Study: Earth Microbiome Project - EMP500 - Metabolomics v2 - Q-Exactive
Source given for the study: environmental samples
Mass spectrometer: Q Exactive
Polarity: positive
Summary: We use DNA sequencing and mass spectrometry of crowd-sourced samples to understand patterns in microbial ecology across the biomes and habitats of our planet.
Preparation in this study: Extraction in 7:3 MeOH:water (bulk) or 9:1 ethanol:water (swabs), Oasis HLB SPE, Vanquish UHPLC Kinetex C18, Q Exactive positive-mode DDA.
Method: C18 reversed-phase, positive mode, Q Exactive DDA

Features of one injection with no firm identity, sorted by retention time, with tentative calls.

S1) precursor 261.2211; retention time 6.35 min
Minor (4-15%): 69.0701 [C5H9+]; 91.0541 [C7H7+]; 105.0698 [C8H9+]; 119.0855 [C9H11+]; 123.1167 [C9H15+]; 133.1011; 163.1479 [C12H19+ (C6H10O lost)]; 177.1638 [C13H21+ (C5H8O lost)]; 187.1479 [C14H19+ (C4H10O lost)]; 215.1791 [C16H23+ (C2H6O lost)]
Major (15-50%): 67.0545 [C5H7+]; 79.0544 [C6H7+]; 81.0700 [C6H9+]; 93.0698 [C7H9+]; 95.0855 [C7H11+]; 107.0855 [C8H11+]; 109.1012 [C8H13+]; 121.1011; 131.0854 [C10H11+]; 135.1167; 145.1011; 147.1166; 149.1325 [C11H17+]; 159.1167 [C12H15+]; 161.1323 [C12H17+]; 173.1324 [C13H17+ (C5H12O lost)]
Dominant (above 50% of base peak): 243.2105 [C18H27+ (H2O lost)]; 261.2212 [precursor]
Interpretation: Tentatively the lipid FA 18:3 (C18H30O2, [M+H-H2O]+).

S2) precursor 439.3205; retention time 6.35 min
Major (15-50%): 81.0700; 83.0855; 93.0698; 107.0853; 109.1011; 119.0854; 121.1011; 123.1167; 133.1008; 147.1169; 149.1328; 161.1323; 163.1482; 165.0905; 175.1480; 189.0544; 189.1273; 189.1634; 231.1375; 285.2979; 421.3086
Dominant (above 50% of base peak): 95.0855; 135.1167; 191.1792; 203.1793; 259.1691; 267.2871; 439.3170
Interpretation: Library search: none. No confident formula. Fragments with one fitting formula: 163.1482 C12H19+, 161.1323 C12H17+, 149.1328 C11H17+, 123.1167 C9H15+, 119.0854 C9H11+, 109.1011 C8H13+, 107.0853 C8H11+, 95.0855 C7H11+, 93.0698 C7H9+, 83.0855 C6H11+, 81.0700 C6H9+.

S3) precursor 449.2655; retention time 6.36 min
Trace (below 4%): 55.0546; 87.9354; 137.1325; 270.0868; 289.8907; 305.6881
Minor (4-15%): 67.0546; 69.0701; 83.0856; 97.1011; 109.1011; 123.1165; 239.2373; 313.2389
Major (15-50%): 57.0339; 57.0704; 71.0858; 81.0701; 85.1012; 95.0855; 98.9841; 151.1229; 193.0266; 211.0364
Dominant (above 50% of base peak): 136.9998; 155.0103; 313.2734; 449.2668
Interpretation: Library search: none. Ranked ion formulas (unconfirmed): C22H42O7P+, score 0.32. Fragments with one fitting formula: 151.1229 C9H15N2+, 123.1165 C9H15+, 109.1011 C8H13+, 97.1011 C7H13+, 95.0855 C7H11+, 85.1012 C6H13+, 83.0856 C6H11+, 81.0701 C6H9+, 71.0858 C5H11+, 69.0701 C5H9+, 67.0546 C5H7+, 57.0704 C4H9+, 57.0339 C3H5O+.

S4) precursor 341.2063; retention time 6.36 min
Trace (below 4%): 57.0703 [C4H9+]; 67.0545 [C5H7+]; 69.0702 [C5H9+]; 83.0857 [C6H11+]; 84.0809 [C5H10N+]; 93.0700 [C7H9+]; 97.1012 [C7H13+]; 99.0803 [C6H11O+]; 105.0699 [C8H9+]; 107.0854 [C8H11+]; 109.1012 [C8H13+]; 119.0854 [C9H11+]; 121.1010; 123.1165 [C9H15+]; 133.1019; 135.1165; 137.1323 [C10H17+]; 147.1169; 149.1327 [C11H17+]; 161.1325 [C12H17+]; 171.1164 [C13H15+]; 175.1480 [C13H19+]; 201.1614
Minor (4-15%): 62.9821; 81.0700 [C6H9+]; 95.0857 [C7H11+]
Major (15-50%): 323.1957 [C17H27N2O4+ (H2O lost)]
Dominant (above 50% of base peak): 341.2067 [precursor]
Interpretation: Tentative composition C17H29N2O5+. A better scan would help confirm this.

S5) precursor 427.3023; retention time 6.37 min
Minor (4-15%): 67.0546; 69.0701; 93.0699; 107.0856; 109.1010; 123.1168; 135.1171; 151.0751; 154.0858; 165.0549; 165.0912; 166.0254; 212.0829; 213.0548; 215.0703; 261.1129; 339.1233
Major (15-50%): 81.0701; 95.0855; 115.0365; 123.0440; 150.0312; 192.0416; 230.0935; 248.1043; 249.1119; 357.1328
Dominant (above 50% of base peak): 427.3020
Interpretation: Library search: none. No confident formula. Fragments with one fitting formula: 165.0912 C10H13O2+, 154.0858 C8H12NO2+, 123.1168 C9H15+, 123.0440 C7H7O2+, 109.1010 C8H13+, 107.0856 C8H11+, 95.0855 C7H11+, 93.0699 C7H9+, 81.0701 C6H9+, 69.0701 C5H9+, 67.0546 C5H7+.

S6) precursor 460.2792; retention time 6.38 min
Trace (below 4%): 337.2704
Minor (4-15%): 120.9661; 145.9976 [C2H6NNaO3P+]; 195.0028 [C3H9NaO6P+]; 399.2271 [C19H37NaO5P+ (C2H7NO lost)]
Major (15-50%): 176.9922 [C3H7NaO5P+]; 460.2792 [precursor]
Dominant (above 50% of base peak): 417.2372 [C19H39NaO6P+ (C2H5N lost)]
Interpretation: Tentatively the lipid LPE O-16:1 (C21H44NO6P, [M+Na]+).

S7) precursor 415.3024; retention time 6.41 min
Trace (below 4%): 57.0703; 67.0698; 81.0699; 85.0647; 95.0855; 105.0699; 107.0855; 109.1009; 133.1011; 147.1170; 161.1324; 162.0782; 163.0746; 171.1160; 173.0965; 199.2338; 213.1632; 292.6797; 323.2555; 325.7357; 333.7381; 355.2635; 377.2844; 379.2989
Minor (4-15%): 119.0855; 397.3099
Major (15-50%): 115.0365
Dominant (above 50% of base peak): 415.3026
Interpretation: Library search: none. No confident formula. Fragments with one fitting formula: 119.0855 C9H11+, 109.1009 C8H13+.

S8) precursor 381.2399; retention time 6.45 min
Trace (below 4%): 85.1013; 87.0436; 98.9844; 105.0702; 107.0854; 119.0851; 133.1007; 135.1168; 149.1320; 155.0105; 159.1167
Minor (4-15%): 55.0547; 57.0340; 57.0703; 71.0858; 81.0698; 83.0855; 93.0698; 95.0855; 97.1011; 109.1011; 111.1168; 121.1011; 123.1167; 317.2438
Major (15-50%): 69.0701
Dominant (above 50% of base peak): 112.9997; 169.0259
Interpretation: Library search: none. Ranked ion formulas (unconfirmed): C18H38O6P+, score 0.34; C23H34NaO3+, score 0.09. Fragments with one fitting formula: 123.1167 C9H15+, 111.1168 C8H15+, 109.1011 C8H13+, 97.1011 C7H13+, 95.0855 C7H11+, 83.0855 C6H11+, 81.0698 C6H9+, 71.0858 C5H11+, 69.0701 C5H9+, 57.0703 C4H9+, 57.0340 C3H5O+, 55.0547 C4H7+.

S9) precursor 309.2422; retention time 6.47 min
Minor (4-15%): 55.0547 [C4H7+]; 71.0858 [C5H11+]; 83.0856 [C6H11+]; 91.0542 [C7H7+]; 97.1012 [C7H13+]; 119.0855 [C9H11+]; 139.1116 [C9H15O+]; 149.1324 [C11H17+]; 151.1118 [C10H15O+]; 161.1324 [C12H17+]; 259.2055 [C18H27O+ (CH6O2 lost)]
Major (15-50%): 67.0545 [C5H7+]; 69.0702 [C5H9+]; 79.0544 [C6H7+]; 81.0700 [C6H9+]; 93.0699 [C7H9+]; 95.0491 [C6H7O+]; 95.0855 [C7H11+]; 105.0699 [C8H9+]; 107.0855 [C8H11+]; 109.1012 [C8H13+]; 121.1011; 133.1011; 135.1167; 147.1168; 165.1273 [C11H17O+]; 309.2417 [precursor]
Dominant (above 50% of base peak): 277.2161 [C18H29O2+ (CH4O lost)]
Interpretation: Probably FA 18:3;O methyl ester, C19H32O3, as [M+H]+.

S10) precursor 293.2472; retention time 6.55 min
Minor (4-15%): 79.0544 [C6H7+]; 83.0856 [C6H11+]; 91.0542 [C7H7+]; 105.0697 [C8H9+]; 145.1010; 149.1323 [C11H17+]; 159.1169 [C12H15+]; 229.1949 [C17H25+ (C2H8O2 lost)]; 247.2057 [C17H27O+ (C2H6O lost)]
Major (15-50%): 69.0702 [C5H9+]; 93.0699 [C7H9+]; 107.0855 [C8H11+]; 109.1011 [C8H13+]; 119.0855 [C9H11+]; 121.1011; 123.1167 [C9H15+]; 131.0854 [C10H11+]; 133.1011; 135.1167; 137.1324 [C10H17+]; 147.1168; 151.1116 [C10H15O+]; 173.1324; 293.2471 [precursor]
Dominant (above 50% of base peak): 67.0545 [C5H7+]; 81.0700 [C6H9+]; 95.0855 [C7H11+]; 275.2005
Interpretation: Tentatively the lipid FA 18:3 methyl ester (C19H32O2, [M+H]+).

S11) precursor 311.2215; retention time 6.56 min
Major (15-50%): 55.0547 [C4H7+]; 69.0702 [C5H9+]; 79.0543 [C6H7+]; 83.0856 [C6H11+]; 93.0698 [C7H9+]; 119.0854 [C9H11+]; 123.1167 [C9H15+]; 131.0854 [C10H11+]; 133.1011; 137.1324 [C10H17+]; 139.1116 [C9H15O+]; 147.1167; 173.1323; 229.1950 [C17H25+ (CH6O4 lost)]; 247.2055 [C17H27O+ (CH2O2 + H2O lost)]; 261.2212; 293.2116 [C18H29O3+ (H2O lost)]
Dominant (above 50% of base peak): 67.0545 [C5H7+]; 81.0700 [C6H9+]; 95.0855 [C7H11+]; 97.1011 [C7H13+]; 107.0854 [C8H11+]; 109.1011 [C8H13+]; 121.1011; 125.0960 [C8H13O+]; 135.1167; 275.2004 [C18H27O2+ (2 H2O lost)]; 279.2316
Interpretation: Ion formula C18H31O4+; adduct and structure open.

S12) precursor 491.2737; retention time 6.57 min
Trace (below 4%): 69.0700; 81.0700; 95.0853; 97.1012; 107.0854; 165.0906 [C10H13O2+]; 337.2706 [C19H38NaO3+]; 473.2631
Minor (4-15%): 115.0363 [C3H8NaO3+]; 417.2379 [C19H39NaO6P+ (C3H6O2 lost)]
Major (15-50%): 195.0028 [C3H9NaO6P+]; 399.2266 [C19H37NaO5P+ (C3H8O3 lost)]
Dominant (above 50% of base peak): 176.9923 [C3H7NaO5P+]; 251.0291 [C6H13NaO7P+]; 491.2737 [precursor]
Interpretation: Tentatively the lipid LPG O-16:1 (C22H45O8P, [M+Na]+).

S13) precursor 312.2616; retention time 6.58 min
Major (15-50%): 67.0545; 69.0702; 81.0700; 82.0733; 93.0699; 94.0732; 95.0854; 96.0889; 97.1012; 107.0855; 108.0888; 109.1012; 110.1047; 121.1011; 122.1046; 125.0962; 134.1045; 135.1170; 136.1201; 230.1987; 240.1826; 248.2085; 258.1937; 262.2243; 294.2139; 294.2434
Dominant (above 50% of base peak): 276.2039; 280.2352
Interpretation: Ion formula C19H35O3+; adduct and structure open. The selected precursor is its M+1 isotope peak.

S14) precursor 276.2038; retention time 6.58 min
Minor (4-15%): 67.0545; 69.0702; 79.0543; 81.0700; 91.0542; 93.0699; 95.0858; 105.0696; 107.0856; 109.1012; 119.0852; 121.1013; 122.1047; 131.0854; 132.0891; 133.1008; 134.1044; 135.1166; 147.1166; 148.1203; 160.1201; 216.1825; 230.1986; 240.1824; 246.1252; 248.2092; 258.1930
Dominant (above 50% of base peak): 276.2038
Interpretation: Ion formula C18H27O2+; adduct and structure open. The selected precursor is its M+1 isotope peak.

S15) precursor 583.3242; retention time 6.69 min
Trace (below 4%): 61.9596; 62.9106; 67.0547; 122.0585; 170.8391; 429.3174
Minor (4-15%): 69.0704 [C5H9+]; 81.0337 [C5H5O+]; 81.0699 [C6H9+]; 83.0855 [C6H11+]; 85.1012 [C6H13+]; 97.1012 [C7H13+]; 109.0284 [C6H5O2+]; 109.1010 [C8H13+]; 267.2682 [C18H35O+]; 317.0635 [C9H18O10P+]; 421.2720 [C21H42O6P+]
Major (15-50%): 57.0703 [C4H9+]; 71.0858 [C5H11+]; 95.0855 [C7H11+]; 98.9841 [H4O4P+]
Dominant (above 50% of base peak): 155.0102 [C3H8O5P+]; 341.3046 [C21H41O3+]
Interpretation: Probably LPI 18:0, C27H53O12P, as [M+H-H2O]+.

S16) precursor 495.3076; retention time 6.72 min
Trace (below 4%): 55.0547; 123.1167
Minor (4-15%): 57.0339 [C3H5O+]; 67.0545 [C5H7+]; 69.0701 [C5H9+]; 81.0700 [C6H9+]; 83.0855 [C6H11+]; 95.0854 [C7H11+]; 97.1012 [C7H13+]; 109.1011 [C8H13+]; 229.0470 [C6H14O7P+]
Major (15-50%): 173.0208 [C3H10O6P+]
Dominant (above 50% of base peak): 98.9841 [H4O4P+]; 155.0102 [C3H8O5P+]
Interpretation: C24H48O8P+; most likely C24H47O8P as [M+H]+. No structure assigned.

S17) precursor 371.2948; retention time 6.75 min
Minor (4-15%): 93.0699 [C7H9+]; 105.0699 [C8H9+]; 115.0753 [C6H11O2+]; 119.0855 [C9H11+]; 159.1168 [C12H15+]; 163.1479 [C12H19+]; 187.1481 [C14H19+]; 189.1637 [C14H21+]; 201.1638 [C15H21+]; 211.1480 [C16H19+]; 235.1691 [C15H23O2+]; 275.2000 [C18H27O2+ (C7H12 lost)]; 321.2578 [C24H33+ (CH6O2 lost)]; 339.2683 [C24H35O+ (CH4O lost)]
Major (15-50%): 81.0700 [C6H9+]; 95.0855 [C7H11+]; 107.0854 [C8H11+]; 109.1011 [C8H13+]; 121.1011; 133.1011; 135.1167; 147.1167; 149.1325 [C11H17+]; 161.1323 [C12H17+]; 175.1480 [C13H19+]; 215.1793 [C16H23+]; 261.1850 [C17H25O2+]
Dominant (above 50% of base peak): 371.2947 [precursor]
Interpretation: [M+H-2H2O]+ of C25H42O4; probably Methyl Deoxycholate, COC(=O)CCC(C)C1CCC2C3CCC4CC(O)CCC4(C)C3CC(O)C12C or a near isomer. Class: Steroids and steroid derivatives.
Possible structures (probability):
  Methyl Deoxycholate, COC(=O)CCC(C)C1CCC2C3CCC4CC(O)CCC4(C)C3CC(O)C12C as [M+H-2H2O]+: 48%
  COC(=O)CCC(C)C1CCC2C3C(O)CC4CC(O)CCC4(C)C3CCC12C as [M+H-2H2O]+: 6%
  COC(=O)CCC(C)C1CCC2C3CCC4C=CCCC4(C)C3CC(O)C12C as [M+H-H2O]+: 5%
  COC(=O)CCC(C)C1CCC2C3CCC4CC(O)CCC4(C)C3C(O)CC12C as [M+H-2H2O]+: 5%
  CC(CCC(=O)O)C1(C)CCC2C3C(O)CC4CC(O)CCC4(C)C3CCC21C as [M+H-2H2O]+: 3%
  none of these: 33%

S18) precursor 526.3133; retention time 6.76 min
Trace (below 4%): 57.0340; 67.0545; 69.0701; 111.1171; 123.1168; 308.2948
Minor (4-15%): 60.0448 [C2H6NO+]; 71.0858 [C5H11+]; 81.0700 [C6H9+]; 83.0857 [C6H11+]; 85.1012 [C6H13+]; 95.0855 [C7H11+]; 97.1011 [C7H13+]; 98.9842 [H4O4P+]; 109.1010 [C8H13+]; 173.0207 [C3H10O6P+]; 267.2681 [C18H35O+]; 354.2997 [C21H40NO3+]; 421.2708 [C21H42O6P+]
Major (15-50%): 57.0703 [C4H9+]; 106.0498 [C3H8NO3+]; 155.0103 [C3H8O5P+]
Dominant (above 50% of base peak): 88.0393 [C3H6NO2+]; 341.3048 [C21H41O3+]
Interpretation: Tentatively the lipid LPS 18:0 (C24H48NO9P, [M+H]+).

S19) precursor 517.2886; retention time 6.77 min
Trace (below 4%): 79.0155; 81.0695; 109.9585; 158.9819; 186.9263; 279.8744; 283.1689; 369.0672; 443.2513
Minor (4-15%): 225.1090 [C10H18NaO4+]; 363.2849
Major (15-50%): 195.0027 [C3H9NaO6P+]; 425.2418 [C21H39NaO5P+ (C3H8O3 lost)]
Dominant (above 50% of base peak): 176.9922 [C3H7NaO5P+]; 251.0291 [C6H13NaO7P+]; 517.2872 [precursor]
Interpretation: Tentatively the lipid LPG O-18:2 (C24H47O8P, [M+Na]+).
